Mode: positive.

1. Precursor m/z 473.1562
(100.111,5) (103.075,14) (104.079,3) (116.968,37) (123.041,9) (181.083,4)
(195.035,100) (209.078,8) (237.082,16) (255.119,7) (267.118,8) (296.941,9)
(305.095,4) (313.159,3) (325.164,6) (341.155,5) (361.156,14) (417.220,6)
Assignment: Low-mass fragments fit 103.075 C5H11O2+, 100.111 C6H14N+. Observed at 84.2 min.

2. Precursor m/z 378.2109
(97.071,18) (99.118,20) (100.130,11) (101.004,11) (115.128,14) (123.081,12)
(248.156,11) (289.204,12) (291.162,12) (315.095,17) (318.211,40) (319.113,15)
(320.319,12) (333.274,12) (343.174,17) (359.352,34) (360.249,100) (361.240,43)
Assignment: Losses from the precursor: H2O + NH3 to 343.174. Low-mass fragments fit 123.081 C8H11O+. Observed at 88.8 min.

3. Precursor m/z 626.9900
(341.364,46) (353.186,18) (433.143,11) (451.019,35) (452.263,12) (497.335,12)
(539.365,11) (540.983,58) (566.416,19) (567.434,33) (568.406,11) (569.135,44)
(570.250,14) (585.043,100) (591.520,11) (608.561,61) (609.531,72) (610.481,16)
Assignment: Likely inorganic or metal-containing ion. This scan alone may not settle the call. Observed at 82.6 min.

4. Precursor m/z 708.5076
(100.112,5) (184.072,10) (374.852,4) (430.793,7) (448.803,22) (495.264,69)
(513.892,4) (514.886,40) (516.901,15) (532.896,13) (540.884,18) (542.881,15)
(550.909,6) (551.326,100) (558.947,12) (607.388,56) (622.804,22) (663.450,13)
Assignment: Losses from the precursor: C2H7N to 663.450. Ranked ion formulas (unconfirmed): C44H71NO4P+, score 0.09. Observed at 87.5 min.

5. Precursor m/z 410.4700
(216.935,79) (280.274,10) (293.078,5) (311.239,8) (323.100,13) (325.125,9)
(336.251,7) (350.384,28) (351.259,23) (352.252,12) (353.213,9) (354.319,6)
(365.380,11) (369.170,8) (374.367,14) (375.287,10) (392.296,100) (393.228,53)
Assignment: Tentative composition C28H60N+. Observed at 84.9 min.

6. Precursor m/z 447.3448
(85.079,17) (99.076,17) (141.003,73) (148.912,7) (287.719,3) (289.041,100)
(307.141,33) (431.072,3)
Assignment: Tentative composition C28H47O4+. Some main peaks are unassigned, so the spectrum may be mixed. Observed at 88.1 min.

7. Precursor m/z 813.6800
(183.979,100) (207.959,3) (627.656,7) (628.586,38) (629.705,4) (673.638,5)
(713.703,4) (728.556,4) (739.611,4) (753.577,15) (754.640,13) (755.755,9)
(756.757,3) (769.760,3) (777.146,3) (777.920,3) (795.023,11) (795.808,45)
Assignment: Tentative composition C47H94N2O6P+. Observed at 88.7 min.

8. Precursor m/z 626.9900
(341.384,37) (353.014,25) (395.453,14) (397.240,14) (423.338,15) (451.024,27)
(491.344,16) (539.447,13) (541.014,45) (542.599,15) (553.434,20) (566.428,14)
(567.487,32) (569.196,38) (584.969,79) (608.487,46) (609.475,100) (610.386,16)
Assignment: Likely inorganic or metal-containing ion. This scan alone may not settle the call. Observed at 86.4 min.

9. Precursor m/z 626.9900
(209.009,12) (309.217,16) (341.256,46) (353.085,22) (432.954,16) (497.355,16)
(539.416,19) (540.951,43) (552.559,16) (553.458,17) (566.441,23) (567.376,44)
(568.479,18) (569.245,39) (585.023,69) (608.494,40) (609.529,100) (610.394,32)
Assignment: Likely inorganic or metal-containing ion. This scan alone may not settle the call. Observed at 88.7 min.

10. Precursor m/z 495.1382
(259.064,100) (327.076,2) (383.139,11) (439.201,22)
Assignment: Ranked ion formulas (unconfirmed): C20H28N2NaO9S+, score 0.17. Observed at 85.7 min.

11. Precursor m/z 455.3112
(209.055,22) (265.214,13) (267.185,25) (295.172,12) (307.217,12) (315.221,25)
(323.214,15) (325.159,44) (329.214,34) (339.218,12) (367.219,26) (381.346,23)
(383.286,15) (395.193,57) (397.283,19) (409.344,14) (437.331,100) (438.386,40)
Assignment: Tentative composition C27H44NaO4+. This ion alone may not settle the call. Observed at 89.7 min.

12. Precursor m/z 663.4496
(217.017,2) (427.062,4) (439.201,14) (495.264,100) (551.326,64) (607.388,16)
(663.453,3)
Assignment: [M+H]+ of C42H63O4P, probably Tris(2,4-di-tert-butylphenyl)phosphate, CC(C)(C)c1ccc(OP(=O)(Oc2ccc(C(C)(C)C)cc2C(C)(C)C)Oc2ccc(C(C)(C)C)cc2C(C)(C)C)c(C(C)(C)C)c1. Class: Organic phosphoric acids and derivatives. Observed at 84.6 min.
Assigned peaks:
- 439.201 = C26H32O4P+
- 495.264 = C30H40O4P+
- 551.326 = C34H48O4P+
- 607.388 = C38H56O4P+ loss of C4H8
- 663.453 = C42H64O4P+ precursor
Ranked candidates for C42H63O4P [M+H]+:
- 0.80 Tris(2,4-di-tert-butylphenyl)phosphate, CC(C)(C)c1ccc(OP(=O)(Oc2ccc(C(C)(C)C)cc2C(C)(C)C)Oc2ccc(C(C)(C)C)cc2C(C)(C)C)c(C(C)(C)C)c1
- 0.04 tris(3,5-ditert-butylphenyl) phosphate, CC(C)(C)c1cc(OP(=O)(Oc2cc(C(C)(C)C)cc(C(C)(C)C)c2)Oc2cc(C(C)(C)C)cc(C(C)(C)C)c2)cc(C(C)(C)C)c1
- 0.16 none of these

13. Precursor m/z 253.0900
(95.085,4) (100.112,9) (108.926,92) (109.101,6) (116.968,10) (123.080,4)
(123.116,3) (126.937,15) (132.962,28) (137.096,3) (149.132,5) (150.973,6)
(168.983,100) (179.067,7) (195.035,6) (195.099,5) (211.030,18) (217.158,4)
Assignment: Low-mass fragments fit 109.101 C8H13+. Observed at 86.7 min.

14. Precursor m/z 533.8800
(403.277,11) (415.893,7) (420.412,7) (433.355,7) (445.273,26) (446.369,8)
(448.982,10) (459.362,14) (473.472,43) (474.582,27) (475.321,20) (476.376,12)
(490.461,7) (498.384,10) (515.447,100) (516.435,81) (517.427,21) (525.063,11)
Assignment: Likely inorganic or metal-containing ion. This scan alone may not settle the call. Observed at 87.7 min.

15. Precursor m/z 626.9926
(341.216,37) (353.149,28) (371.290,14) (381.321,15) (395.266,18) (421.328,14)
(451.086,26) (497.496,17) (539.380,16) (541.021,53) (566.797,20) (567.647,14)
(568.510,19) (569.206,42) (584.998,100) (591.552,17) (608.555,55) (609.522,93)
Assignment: Likely inorganic or metal-containing ion. This scan alone may not settle the call. Observed at 85.2 min.

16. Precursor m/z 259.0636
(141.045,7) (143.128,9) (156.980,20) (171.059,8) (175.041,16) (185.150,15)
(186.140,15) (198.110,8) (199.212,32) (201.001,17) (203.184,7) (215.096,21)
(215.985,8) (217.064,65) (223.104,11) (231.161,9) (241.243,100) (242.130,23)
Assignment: Low-mass fragments fit 141.045 C9H5N2+. Observed at 83.8 min.

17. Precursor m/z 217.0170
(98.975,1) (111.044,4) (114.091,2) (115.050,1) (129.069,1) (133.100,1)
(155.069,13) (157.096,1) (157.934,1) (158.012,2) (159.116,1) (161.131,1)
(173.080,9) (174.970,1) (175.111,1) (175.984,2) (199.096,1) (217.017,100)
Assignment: Losses from the precursor: C3H6 to 174.970. Low-mass fragments fit 111.044 C6H7O2+. Observed at 89.3 min.

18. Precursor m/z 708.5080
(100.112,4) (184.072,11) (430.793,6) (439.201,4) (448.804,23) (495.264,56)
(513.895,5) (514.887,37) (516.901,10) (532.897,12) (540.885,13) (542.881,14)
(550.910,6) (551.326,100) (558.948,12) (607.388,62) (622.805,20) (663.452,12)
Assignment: Losses from the precursor: C2H7N to 663.452. Ranked ion formulas (unconfirmed): C44H71NO4P+, score 0.12. Observed at 90.0 min.

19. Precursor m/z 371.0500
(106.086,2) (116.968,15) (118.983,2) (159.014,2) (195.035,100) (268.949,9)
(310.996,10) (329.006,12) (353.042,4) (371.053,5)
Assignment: Ranked ion formulas (unconfirmed): C15H16FN2O4S2+, score 0.33. Observed at 83.6 min.

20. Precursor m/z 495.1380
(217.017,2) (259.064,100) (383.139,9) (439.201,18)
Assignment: Ranked ion formulas (unconfirmed): C20H28N2NaO9S+, score 0.16. Observed at 88.8 min.

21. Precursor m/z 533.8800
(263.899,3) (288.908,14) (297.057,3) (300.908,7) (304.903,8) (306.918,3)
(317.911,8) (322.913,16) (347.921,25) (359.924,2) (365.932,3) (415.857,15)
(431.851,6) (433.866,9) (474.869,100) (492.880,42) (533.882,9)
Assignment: Likely inorganic or metal-containing ion. Observed at 89.5 min.

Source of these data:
Source: Mus musculus
Mass spectrometer: LTQ Orbitrap Velos
Sample: material: lung; time: 1 days; method: lipidomics LC-MS/MS positive mode, LTQ Orbitrap Velos
Study: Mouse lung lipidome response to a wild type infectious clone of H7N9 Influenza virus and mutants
